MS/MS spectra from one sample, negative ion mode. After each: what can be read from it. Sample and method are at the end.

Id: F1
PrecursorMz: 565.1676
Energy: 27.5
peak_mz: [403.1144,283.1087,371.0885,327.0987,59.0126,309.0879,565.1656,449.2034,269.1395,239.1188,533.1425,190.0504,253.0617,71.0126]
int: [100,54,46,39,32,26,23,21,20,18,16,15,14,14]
annotation: ["C19H19N2O8-","C16H15N2O3-","C18H15N2O7-","C17H15N2O5-",null,"C17H13N2O4-","C25H29N2O13- precursor",null,"C14H21O5-","C15H15N2O-","C24H25N2O12- (loss of CH4O)","C10H8NO3-","C14H9N2O3-",null]
Ion formula probably C25H29N2O13-.

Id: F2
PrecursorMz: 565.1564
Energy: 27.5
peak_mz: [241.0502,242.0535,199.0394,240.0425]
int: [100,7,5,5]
annotation: ["C14H9O4-",null,null,null]
Likely Mulberroside F, OCC1OC(Oc2cc(O)cc(-c3cc4ccc(OC5OC(CO)C(O)C(O)C5O)cc4o3)c2)C(O)C(O)C1O or a close isomer (C26H30O14, [M-H]-). Class: 2-arylbenzofuran flavonoids.
Ranked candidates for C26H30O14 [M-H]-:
- Mulberroside F, OCC1OC(Oc2cc(O)cc(-c3cc4ccc(OC5OC(CO)C(O)C(O)C5O)cc4o3)c2)C(O)C(O)C1O (0.84)
- not listed (0.16)

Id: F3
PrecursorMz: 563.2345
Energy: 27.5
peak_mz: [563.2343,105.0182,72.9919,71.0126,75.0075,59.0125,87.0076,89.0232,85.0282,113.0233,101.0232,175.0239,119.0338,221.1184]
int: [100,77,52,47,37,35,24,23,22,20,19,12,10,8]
Likely formula C25H40O14 ([M-H]-, ion C25H39O14-).

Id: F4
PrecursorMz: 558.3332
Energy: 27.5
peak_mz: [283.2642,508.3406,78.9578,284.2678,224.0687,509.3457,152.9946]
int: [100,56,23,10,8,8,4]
annotation: ["C18H35O2-",null,null,null,"C7H15NO5P-",null,null]
Likely the lipid LPC 18:0 (C26H54NO7P, [M+Cl]-).

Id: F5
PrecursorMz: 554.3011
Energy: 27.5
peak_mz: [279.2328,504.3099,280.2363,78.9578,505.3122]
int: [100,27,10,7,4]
annotation: ["C18H31O2-",null,null,null,null]
Likely the lipid LPC 18:2 (C26H50NO7P, [M+Cl]-).

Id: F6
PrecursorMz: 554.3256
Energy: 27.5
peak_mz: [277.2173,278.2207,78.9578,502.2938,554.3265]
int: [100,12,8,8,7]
annotation: ["C18H29O2-",null,null,"C25H45NO7P- (loss of C4H4)","C29H49NO7P- precursor"]
Tentatively the lipid LPE 24:5 (C29H50NO7P, [M-H]-).

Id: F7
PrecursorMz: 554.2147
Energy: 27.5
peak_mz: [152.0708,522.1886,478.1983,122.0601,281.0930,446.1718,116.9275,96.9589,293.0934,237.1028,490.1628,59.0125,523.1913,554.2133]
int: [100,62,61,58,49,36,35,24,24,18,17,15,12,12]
annotation: [null,"C27H28N3O8- (loss of CH4O)","C26H28N3O6- (loss of C2H4O3)",null,"C16H13N2O3-","C25H24N3O5-",null,null,"C17H13N2O3-","C15H13N2O-","C26H24N3O7- (loss of C2H8O2)",null,null,"C28H32N3O9- precursor"]
Likely formula C28H33N3O9 ([M-H]-, ion C28H32N3O9-).

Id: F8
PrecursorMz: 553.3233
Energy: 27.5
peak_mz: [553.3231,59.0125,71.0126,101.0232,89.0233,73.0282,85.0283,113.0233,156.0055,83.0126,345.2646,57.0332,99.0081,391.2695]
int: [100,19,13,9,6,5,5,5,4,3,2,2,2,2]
Candidate ion formulas, none certain: C27H45N4O8-, score 0.22.

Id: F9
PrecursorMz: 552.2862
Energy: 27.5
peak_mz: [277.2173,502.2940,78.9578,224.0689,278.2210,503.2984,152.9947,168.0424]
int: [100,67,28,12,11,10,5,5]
annotation: ["C18H29O2-",null,null,null,null,null,null,"C4H11NO4P-"]
Tentatively the lipid LPC 18:3 (C26H48NO7P, [M+Cl]-).

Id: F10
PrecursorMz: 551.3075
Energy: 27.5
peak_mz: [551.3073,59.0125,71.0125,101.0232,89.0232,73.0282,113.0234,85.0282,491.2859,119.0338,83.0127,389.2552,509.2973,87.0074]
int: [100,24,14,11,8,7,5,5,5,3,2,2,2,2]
Ion formula probably C26H47O12-. This spectrum alone may not be enough to confirm it.

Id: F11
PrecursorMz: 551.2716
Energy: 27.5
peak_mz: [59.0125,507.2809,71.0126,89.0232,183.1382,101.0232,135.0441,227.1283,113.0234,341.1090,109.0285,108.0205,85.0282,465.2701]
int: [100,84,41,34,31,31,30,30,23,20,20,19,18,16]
The ion is C25H43O13-.

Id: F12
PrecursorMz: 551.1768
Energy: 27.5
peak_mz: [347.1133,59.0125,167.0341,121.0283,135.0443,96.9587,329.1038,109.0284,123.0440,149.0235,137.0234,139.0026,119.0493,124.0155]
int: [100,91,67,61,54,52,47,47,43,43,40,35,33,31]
Unassigned.

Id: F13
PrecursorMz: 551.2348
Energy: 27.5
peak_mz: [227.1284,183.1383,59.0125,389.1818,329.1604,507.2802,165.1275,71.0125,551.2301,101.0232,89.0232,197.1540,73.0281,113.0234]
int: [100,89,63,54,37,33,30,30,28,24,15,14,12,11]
Neutral losses: C6H10O5 to 389.1818.

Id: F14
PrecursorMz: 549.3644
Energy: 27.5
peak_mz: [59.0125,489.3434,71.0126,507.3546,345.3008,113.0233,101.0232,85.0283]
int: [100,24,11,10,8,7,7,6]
Ion formula probably C28H53O10-. This spectrum alone may not be enough to confirm it.

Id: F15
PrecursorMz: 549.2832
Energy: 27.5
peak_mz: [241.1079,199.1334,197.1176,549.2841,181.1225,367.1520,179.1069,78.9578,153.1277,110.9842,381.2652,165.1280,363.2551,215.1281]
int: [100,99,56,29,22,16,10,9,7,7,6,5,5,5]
No confident match or formula.

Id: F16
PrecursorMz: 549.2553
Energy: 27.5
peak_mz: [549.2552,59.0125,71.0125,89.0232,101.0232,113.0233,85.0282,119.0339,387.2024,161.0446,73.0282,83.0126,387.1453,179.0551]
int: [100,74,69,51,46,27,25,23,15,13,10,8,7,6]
Ion formula probably C25H41O13-. This spectrum alone may not be enough to confirm it.

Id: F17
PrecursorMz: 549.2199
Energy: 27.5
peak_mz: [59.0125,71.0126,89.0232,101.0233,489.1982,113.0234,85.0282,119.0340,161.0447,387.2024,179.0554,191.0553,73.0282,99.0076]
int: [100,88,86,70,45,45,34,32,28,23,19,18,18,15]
Candidate ion formulas, none certain: C25H33N4O10-, score 0.15.

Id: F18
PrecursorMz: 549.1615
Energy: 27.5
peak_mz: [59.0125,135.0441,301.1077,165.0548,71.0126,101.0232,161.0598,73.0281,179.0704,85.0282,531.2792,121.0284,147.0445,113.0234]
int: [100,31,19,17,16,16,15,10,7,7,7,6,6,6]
Likely formula C26H30O13 ([M-H]-, ion C26H29O13-).

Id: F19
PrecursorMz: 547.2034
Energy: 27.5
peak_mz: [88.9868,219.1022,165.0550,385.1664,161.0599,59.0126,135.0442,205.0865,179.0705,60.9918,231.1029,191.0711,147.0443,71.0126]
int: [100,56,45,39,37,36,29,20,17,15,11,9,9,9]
Ion formula probably C24H35O14-. This spectrum alone may not be enough to confirm it.

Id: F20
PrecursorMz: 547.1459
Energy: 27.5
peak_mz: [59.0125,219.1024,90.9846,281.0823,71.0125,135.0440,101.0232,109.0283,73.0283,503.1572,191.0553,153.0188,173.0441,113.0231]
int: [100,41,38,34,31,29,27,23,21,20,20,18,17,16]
Neutral losses: CO2 to 503.1572.

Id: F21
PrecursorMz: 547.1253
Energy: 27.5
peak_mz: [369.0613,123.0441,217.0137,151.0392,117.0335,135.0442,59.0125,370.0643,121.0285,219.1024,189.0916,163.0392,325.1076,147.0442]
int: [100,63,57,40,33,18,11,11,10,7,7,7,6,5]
Unknown.

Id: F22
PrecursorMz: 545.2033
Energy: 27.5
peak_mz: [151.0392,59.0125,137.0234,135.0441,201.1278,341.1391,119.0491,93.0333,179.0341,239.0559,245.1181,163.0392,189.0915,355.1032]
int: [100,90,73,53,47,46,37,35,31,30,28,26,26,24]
No annotation.

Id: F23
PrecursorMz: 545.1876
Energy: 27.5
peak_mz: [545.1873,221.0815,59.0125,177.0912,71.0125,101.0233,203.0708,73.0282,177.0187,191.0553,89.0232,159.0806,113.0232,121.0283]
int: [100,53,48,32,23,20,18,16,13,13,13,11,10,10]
Neutral losses: C12H20O10 to 221.0815.

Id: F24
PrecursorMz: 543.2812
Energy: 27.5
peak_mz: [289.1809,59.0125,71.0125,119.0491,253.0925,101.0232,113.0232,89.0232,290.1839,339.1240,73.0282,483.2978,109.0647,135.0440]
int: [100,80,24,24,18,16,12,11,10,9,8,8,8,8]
Likely formula C27H44O11 ([M-H]-, ion C27H43O11-).

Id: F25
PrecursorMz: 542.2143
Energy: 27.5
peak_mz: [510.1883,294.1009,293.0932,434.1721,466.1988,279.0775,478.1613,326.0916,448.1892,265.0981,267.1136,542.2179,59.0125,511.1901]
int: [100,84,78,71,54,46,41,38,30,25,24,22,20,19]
Candidate ion formulas, none certain: C27H32N3O9-, score 0.46. Neutral losses: CH4O to 510.1883.

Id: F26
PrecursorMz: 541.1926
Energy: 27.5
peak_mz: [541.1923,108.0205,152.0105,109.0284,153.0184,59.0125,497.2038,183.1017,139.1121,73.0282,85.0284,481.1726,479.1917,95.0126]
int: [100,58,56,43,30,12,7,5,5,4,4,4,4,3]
Neutral losses: CO2 to 497.2038. By mass alone: 108.0205 C4H2N3O-.

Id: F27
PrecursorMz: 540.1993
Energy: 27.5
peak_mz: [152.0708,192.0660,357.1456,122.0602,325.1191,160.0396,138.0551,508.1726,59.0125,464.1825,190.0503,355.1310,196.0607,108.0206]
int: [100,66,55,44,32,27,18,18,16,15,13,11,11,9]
annotation: [null,"C10H10NO3-","C19H21N2O5-",null,"C18H17N2O4-",null,null,"C26H26N3O8- (loss of CH4O)",null,"C25H26N3O6- (loss of C2H4O3)","C10H8NO3-","C19H19N2O5-",null,"C4H2N3O-"]
Likely formula C27H31N3O9 ([M-H]-, ion C27H30N3O9-).

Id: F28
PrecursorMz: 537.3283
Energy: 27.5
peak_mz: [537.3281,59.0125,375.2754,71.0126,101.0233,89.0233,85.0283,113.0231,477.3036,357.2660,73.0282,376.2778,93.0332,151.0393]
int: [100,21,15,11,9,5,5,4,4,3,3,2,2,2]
Candidate ion formulas, none certain: C27H45N4O7-, score 0.13. Neutral losses: C6H10O5 to 375.2754, C6H12O6 to 357.2660.

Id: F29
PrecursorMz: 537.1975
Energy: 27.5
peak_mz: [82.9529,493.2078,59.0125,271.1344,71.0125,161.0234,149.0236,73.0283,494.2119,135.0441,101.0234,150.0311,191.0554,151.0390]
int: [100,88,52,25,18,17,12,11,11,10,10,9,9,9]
Neutral losses: CO2 to 493.2078. By mass alone: 150.0311 C6H4N3O2-.

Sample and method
Source given for the study: Morus alba
Instrument: Q Exactive
Dataset: Reference metabolome of Morus alba, several tissues, redundant spectra removed
